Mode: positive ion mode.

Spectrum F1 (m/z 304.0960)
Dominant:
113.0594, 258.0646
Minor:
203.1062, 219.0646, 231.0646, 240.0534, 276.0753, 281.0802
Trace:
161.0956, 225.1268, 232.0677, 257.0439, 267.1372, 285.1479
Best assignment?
Fragments with one fitting formula: 113.0594 C6H9O2+. No confident formula. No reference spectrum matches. Retention time: 3.6 min.

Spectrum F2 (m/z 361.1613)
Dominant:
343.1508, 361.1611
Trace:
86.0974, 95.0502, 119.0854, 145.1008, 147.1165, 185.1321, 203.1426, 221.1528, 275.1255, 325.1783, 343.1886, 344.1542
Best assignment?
Ion C18H26NaO6+, likely [M+Na]+ of C18H26O6; structure open. Estimated probability 0.89. Retention time: 3.6 min.
Fragment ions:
- 361.1611: precursor
- 343.1508: C18H24NaO5+
- 275.1255: C14H20NaO4+
- 221.1528: C14H21O2+
- 203.1426: C14H19O+
- 145.1008: C11H13+

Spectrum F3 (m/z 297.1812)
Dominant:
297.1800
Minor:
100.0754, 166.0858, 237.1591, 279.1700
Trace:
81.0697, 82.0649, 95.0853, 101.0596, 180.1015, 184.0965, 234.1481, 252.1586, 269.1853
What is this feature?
Losses from the precursor: H2O to 279.1700, CO to 269.1853, C2H4O2 to 237.1591. Fragments with one fitting formula: 101.0596 C5H9O2+, 100.0754 C5H10NO+, 95.0853 C7H11+, 82.0649 C5H8N+, 81.0697 C6H9+. No confident formula. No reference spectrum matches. Retention time: 3.7 min.

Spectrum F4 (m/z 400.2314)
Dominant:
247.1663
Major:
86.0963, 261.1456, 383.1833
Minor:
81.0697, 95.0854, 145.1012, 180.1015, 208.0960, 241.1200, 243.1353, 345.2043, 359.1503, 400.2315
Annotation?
The ion is C20H34NO7+. A better scan would help confirm this. Retention time: 3.7 min.

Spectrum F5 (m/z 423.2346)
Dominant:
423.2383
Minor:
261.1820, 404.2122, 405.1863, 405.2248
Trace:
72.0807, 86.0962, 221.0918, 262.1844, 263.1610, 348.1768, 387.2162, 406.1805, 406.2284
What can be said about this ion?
Losses from the precursor: H2O to 405.2248, C6H10O5 to 261.1820. Fragments with one fitting formula: 86.0962 C5H12N+, 72.0807 C4H10N+. Often a marker: 86.0962 (leucine or isoleucine immonium); isomers are possible. No confident formula. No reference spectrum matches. Retention time: 3.7 min.

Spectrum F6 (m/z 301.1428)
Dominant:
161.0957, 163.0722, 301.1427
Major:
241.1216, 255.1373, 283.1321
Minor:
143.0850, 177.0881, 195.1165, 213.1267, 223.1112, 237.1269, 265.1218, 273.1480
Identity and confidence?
The ion is C18H21O4+. Estimated probability 1.00. Retention time: 3.7 min.
Fragment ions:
- 301.1427: precursor
- 283.1321: C18H19O3+
- 273.1480: C17H21O3+
- 265.1218: C18H17O2+
- 255.1373: C17H19O2+
- 241.1216: C16H17O2+
- 237.1269: C17H17O+
- 223.1112: C16H15O+
- 213.1267: C15H17O+
- 195.1165: C15H15+
- 161.0957: C11H13O+
- 143.0850: C11H11+

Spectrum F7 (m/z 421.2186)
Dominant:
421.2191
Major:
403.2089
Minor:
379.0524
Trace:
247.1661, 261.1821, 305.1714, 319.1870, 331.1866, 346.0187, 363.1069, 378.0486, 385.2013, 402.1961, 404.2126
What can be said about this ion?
Ion C21H34NaO7+, likely [M+Na]+ of C21H34O7; structure open. A better scan would help confirm this. Estimated probability 0.91. Retention time: 3.7 min.
Fragment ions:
- 421.2191: precursor
- 403.2089: C21H32NaO6+
- 331.1866: C18H28NaO4+
- 319.1870: C17H28NaO4+
- 261.1821: C15H26NaO2+
- 247.1661: C14H24NaO2+

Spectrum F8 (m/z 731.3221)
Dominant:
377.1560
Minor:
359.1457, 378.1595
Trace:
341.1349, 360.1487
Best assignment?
Best ion formula, uncertain: C36H52NaO14+. Estimated probability 0.67. Retention time: 3.7 min.
Fragment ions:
- 377.1560: C18H26NaO7+
- 359.1457: C18H24NaO6+
- 341.1349: C18H22NaO5+

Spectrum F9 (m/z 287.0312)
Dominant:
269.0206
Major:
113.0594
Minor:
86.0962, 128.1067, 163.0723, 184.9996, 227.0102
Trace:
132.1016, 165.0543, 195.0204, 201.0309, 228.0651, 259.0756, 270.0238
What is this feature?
Losses from the precursor: H2O to 269.0206, C2H4O2 to 227.0102. Fragments with one fitting formula: 113.0594 C6H9O2+, 86.0962 C5H12N+. No confident formula. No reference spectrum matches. Retention time: 3.7 min.

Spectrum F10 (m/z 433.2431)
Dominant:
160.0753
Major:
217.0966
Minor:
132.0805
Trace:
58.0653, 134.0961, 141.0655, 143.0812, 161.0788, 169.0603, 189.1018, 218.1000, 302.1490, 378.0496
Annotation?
Best ion formula, uncertain: C22H33N4O5+. Estimated probability 0.67. Retention time: 3.7 min.
Chance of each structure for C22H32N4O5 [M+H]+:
- CC(C)CC1NC(=O)C(C)N(C)C(=O)CNC(=O)C(C(O)c2ccccc2)N(C)C1=O 22%
- something else 78%
Fragment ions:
- 302.1490: C16H20N3O3+
- 217.0966: C12H13N2O2+
- 169.0603: C7H9N2O3+
- 160.0753: C10H10NO+
- 134.0961: C9H12N+
- 132.0805: C9H10N+
- 58.0653: C3H8N+

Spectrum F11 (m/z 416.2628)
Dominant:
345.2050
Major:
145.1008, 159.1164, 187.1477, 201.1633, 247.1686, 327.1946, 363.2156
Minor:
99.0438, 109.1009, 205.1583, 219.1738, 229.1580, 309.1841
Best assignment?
Ion C21H38NO7+, likely [M+NH4]+ of C21H34O7; structure open. Estimated probability 0.90. Retention time: 3.7 min.
Fragment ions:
- 363.2156: C21H31O5+
- 345.2050: C21H29O4+
- 327.1946: C21H27O3+
- 219.1738: C15H23O+
- 205.1583: C14H21O+
- 201.1633: C15H21+
- 187.1477: C14H19+
- 159.1164: C12H15+
- 145.1008: C11H13+
- 109.1009: C8H13+
- 99.0438: C5H7O2+

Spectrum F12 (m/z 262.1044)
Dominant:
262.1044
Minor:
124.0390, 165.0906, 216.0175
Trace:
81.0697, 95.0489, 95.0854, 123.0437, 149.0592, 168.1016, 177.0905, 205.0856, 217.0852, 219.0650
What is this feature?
Ion C12H17NNaO4+, likely [M+Na]+ of C12H17NO4; structure open. A better scan would help confirm this. Estimated probability 0.75. Retention time: 3.7 min.
Chance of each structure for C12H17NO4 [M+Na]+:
- Dihydroisoflavipucine, Cc1cc2c(c(=O)[nH]1)OC(C(O)CC(C)C)O2 14%
- something else 86%
Fragment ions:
- 262.1044: precursor
- 205.0856: C12H13O3+
- 177.0905: C11H13O2+
- 168.1016: C9H14NO2+
- 165.0906: C10H13O2+
- 149.0592: C9H9O2+
- 124.0390: C6H6NO2+
- 123.0437: C7H7O2+
- 95.0854: C7H11+
- 95.0489: C6H7O+
- 81.0697: C6H9+

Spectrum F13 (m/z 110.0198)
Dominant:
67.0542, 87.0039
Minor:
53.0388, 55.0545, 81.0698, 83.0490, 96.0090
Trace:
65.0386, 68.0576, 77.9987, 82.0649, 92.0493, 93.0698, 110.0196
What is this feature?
No confident formula. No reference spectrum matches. Retention time: 3.7 min.

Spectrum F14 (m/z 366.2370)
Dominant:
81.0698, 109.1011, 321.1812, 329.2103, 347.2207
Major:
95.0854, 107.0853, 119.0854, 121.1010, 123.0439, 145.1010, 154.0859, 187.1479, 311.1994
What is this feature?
Fragments with one fitting formula: 154.0859 C8H12NO2+, 145.1010 C11H13+, 123.0439 C7H7O2+, 121.1010 C9H13+, 119.0854 C9H11+, 109.1011 C8H13+, 107.0853 C8H11+, 95.0854 C7H11+, 81.0698 C6H9+. No confident formula. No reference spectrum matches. Retention time: 3.7 min.

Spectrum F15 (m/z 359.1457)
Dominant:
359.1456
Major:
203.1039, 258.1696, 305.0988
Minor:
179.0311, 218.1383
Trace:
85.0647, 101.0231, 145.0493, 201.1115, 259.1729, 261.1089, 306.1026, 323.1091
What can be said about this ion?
Ion C18H24NaO6+, likely [M+Na]+ of C18H24O6; structure open. Estimated probability 0.85. Retention time: 3.8 min.
Fragment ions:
- 359.1456: precursor
- 305.0988: C14H18NaO6+
- 261.1089: C13H18NaO4+
- 203.1039: C11H16NaO2+
- 201.1115: C10H17O4+
- 179.0311: C7H8NaO4+
- 145.0493: C6H9O4+
- 101.0231: C4H5O3+
- 85.0647: C5H9O+

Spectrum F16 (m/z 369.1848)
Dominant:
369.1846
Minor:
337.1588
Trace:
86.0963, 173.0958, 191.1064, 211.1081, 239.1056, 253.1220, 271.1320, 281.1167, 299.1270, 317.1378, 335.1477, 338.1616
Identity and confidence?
Losses from the precursor: CH4O to 337.1588. Fragments with one fitting formula: 86.0963 C5H12N+. No confident formula. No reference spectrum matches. Retention time: 3.8 min.

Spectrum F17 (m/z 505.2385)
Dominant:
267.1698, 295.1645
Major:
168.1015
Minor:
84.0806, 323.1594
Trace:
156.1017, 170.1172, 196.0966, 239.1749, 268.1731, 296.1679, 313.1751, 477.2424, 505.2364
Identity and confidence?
Fragments with one fitting formula: 156.1017 C8H14NO2+, 84.0806 C5H10N+. Often a marker: 84.0806 (lysine or pipecolate immonium); isomers are possible. Candidate ion formulas, none certain: C22H37N2O11+ 0.34; C23H41N2O6S2+ 0.14. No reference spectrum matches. Retention time: 3.8 min.

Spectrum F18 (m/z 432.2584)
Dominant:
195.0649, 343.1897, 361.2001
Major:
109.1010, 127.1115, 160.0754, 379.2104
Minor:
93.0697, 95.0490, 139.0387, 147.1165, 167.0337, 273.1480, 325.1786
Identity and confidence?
Best ion formula, uncertain: C21H38NO8+. Estimated probability 0.84. Retention time: 3.8 min.
Fragment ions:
- 379.2104: C21H31O6+
- 361.2001: C21H29O5+
- 343.1897: C21H27O4+
- 195.0649: C10H11O4+
- 167.0337: C8H7O4+
- 160.0754: C10H10NO+
- 147.1165: C11H15+
- 139.0387: C7H7O3+
- 127.1115: C8H15O+
- 109.1010: C8H13+
- 95.0490: C6H7O+
- 93.0697: C7H9+

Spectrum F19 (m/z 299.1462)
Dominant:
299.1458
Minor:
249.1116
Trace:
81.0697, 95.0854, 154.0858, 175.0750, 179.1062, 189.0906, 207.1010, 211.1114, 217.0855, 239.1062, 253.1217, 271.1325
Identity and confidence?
Best ion formula, uncertain: C13H24NaO6+. Another ion of the same compound would help confirm this. Estimated probability 0.72. Retention time: 3.8 min.
Fragment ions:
- 299.1458: precursor
- 207.1010: C12H15O3+
- 189.0906: C12H13O2+
- 179.1062: C11H15O2+
- 175.0750: C11H11O2+
- 95.0854: C7H11+
- 81.0697: C6H9+

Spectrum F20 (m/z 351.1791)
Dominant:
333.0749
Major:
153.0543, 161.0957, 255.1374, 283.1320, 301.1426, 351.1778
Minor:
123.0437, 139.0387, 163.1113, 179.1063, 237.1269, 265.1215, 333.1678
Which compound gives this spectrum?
Ion C19H27O6+, likely [M+H]+ of C19H26O6; structure open. Estimated probability 0.84. Retention time: 3.8 min.
Chance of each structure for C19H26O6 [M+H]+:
- COC(=O)C(C)=CCCC(C)=CCC1(CC(=O)O)CC(=O)CCC1=O 7%
- C=C(CCC(=O)O)C1CCC2(C)OC3=C(CC12)C(=O)C(OC)CC3O (in silico) 3%
- something else 90%
Fragment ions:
- 351.1778: precursor
- 333.1678: C19H25O5+
- 301.1426: C18H21O4+
- 283.1320: C18H19O3+
- 265.1215: C18H17O2+
- 255.1374: C17H19O2+
- 237.1269: C17H17O+
- 179.1063: C11H15O2+
- 163.1113: C11H15O+
- 161.0957: C11H13O+
- 153.0543: C8H9O3+
- 139.0387: C7H7O3+
- 123.0437: C7H7O2+

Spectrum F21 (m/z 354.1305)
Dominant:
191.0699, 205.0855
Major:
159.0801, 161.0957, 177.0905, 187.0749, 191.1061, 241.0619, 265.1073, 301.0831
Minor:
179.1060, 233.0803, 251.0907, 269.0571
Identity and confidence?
Reads as calcium adduct ion (CaC11H26N2O8+). Estimated probability 0.66. Retention time: 3.8 min.

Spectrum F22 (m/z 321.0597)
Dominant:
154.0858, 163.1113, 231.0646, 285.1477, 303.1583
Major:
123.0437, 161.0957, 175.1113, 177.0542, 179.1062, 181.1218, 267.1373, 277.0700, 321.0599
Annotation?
Tentatively alternarian acid, COc1cc(O)c(C(=O)O)c(-c2c(C)cc(C(=O)O)oc2=O)c1 or a related isomer (C15H12O8, [M+H]+). Much of the strong signal is not assigned to this ion. Retention time: 3.8 min.

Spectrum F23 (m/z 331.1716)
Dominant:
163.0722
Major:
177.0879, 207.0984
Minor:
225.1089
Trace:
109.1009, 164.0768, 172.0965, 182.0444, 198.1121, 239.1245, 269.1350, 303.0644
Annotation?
Best ion formula, uncertain: C12H23N6O5+. Estimated probability 0.78. Retention time: 3.8 min.
Chance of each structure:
- COCN(COC)c1nc(NC=O)nc(N(COC)COC)n1 as [M+H]+ 8%
- COCN(CO)c1nc(N(CO)COC)nc(N(CO)COC)n1 as [M+H-H2O]+ 6%
- COCN(CO)c1nc(N(CO)CO)nc(N(COC)COC)n1 as [M+H-H2O]+ 3%
- something else 83%
Fragment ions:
- 269.1350: C10H17N6O3+
- 239.1245: C9H15N6O2+
- 225.1089: C8H13N6O2+
- 177.0879: C7H9N6+
- 163.0722: C6H7N6+

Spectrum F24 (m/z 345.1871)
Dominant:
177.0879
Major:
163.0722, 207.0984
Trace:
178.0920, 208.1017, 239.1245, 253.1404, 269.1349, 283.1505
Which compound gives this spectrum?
Best ion formula, uncertain: C15H30NaO7+. Another ion of the same compound would help confirm this. Estimated probability 0.57. Retention time: 3.8 min.
Fragment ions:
- 269.1349: C12H22NaO5+
- 239.1245: C11H20NaO4+

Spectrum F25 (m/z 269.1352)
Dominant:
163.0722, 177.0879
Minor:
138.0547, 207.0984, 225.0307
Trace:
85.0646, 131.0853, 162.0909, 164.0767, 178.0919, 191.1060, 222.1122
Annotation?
Best ion formula, uncertain: C12H22NaO5+. Another ion of the same compound would help confirm this. Estimated probability 0.89. Retention time: 3.8 min.
Fragment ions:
- 207.0984: C10H16NaO3+
- 177.0879: C9H14NaO2+
- 163.0722: C8H12NaO2+

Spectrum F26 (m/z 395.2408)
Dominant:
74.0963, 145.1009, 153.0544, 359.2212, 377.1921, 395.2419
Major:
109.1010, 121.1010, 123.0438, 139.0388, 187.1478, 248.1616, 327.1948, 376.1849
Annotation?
Ion C22H35O6+, likely [M+H]+ of C22H34O6; structure open. Class: Prenol lipids. Estimated probability 0.84. Retention time: 3.9 min.
Chance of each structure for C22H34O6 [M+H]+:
- Guignardone W, COC1CC(O)C2=C(CC3C(C(C)=CCC(O)C(C)(C)O)CCC3(C)O2)C1=O 35%
- something else 65%
Fragment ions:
- 395.2419: precursor
- 359.2212: C22H31O4+
- 327.1948: C21H27O3+
- 187.1478: C14H19+
- 153.0544: C8H9O3+
- 145.1009: C11H13+
- 139.0388: C7H7O3+
- 123.0438: C7H7O2+
- 121.1010: C9H13+
- 109.1010: C8H13+

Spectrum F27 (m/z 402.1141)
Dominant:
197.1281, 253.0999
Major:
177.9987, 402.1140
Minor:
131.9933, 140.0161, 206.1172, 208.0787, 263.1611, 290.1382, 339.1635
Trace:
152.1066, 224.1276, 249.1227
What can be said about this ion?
Candidate ion formulas, none certain: C16H24N3O5S2+ 0.58. Top candidate: [M+H]+ of C16H23N3O5S2. If C16H24N3O5S2+: fragments: 290.1382 C16H20NO4+, 253.0999 C12H17N2O2S+, 249.1227 C13H17N2O3+, 224.1276 C12H18NO3+, 208.0787 C11H14NOS+, 206.1172 C12H16NO2+, 197.1281 C10H17N2O2+, 177.9987 C5H8NO2S2+, 152.1066 C9H14NO+, 140.0161 C6H6NOS+. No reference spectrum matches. Retention time: 3.9 min.

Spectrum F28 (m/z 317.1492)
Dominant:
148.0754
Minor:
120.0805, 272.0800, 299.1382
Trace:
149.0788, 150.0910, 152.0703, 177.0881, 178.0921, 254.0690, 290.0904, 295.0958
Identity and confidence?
Best ion formula, uncertain: C17H21N2O4+. Estimated probability 0.81. Retention time: 3.9 min.
Fragment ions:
- 299.1382: C17H19N2O3+
- 148.0754: C9H10NO+
- 120.0805: C8H10N+

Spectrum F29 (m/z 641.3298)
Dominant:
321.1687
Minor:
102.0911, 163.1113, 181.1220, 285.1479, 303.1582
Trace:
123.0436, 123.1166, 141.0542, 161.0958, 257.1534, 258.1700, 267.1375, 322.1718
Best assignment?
Best ion formula, uncertain: C36H49O10+. Estimated probability 0.81. Retention time: 3.9 min.
Fragment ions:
- 321.1687: C18H25O5+
- 303.1582: C18H23O4+
- 285.1479: C18H21O3+
- 267.1375: C18H19O2+
- 257.1534: C17H21O2+
- 181.1220: C11H17O2+
- 163.1113: C11H15O+
- 161.0958: C11H13O+
- 123.0436: C7H7O2+

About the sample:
Sample origin: Alternaria
Mass spectrometer: Q Exactive
Preparation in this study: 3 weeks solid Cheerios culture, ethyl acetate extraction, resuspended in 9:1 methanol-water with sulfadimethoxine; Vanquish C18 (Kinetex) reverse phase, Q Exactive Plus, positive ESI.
Extract: ethyl acetate
Material: fungal culture extract
Method: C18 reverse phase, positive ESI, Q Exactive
Time: 3 weeks
Dataset: Chemical and Genetic Fungal Diversity
Tags: LCMS, ALTERNARIA
Accession: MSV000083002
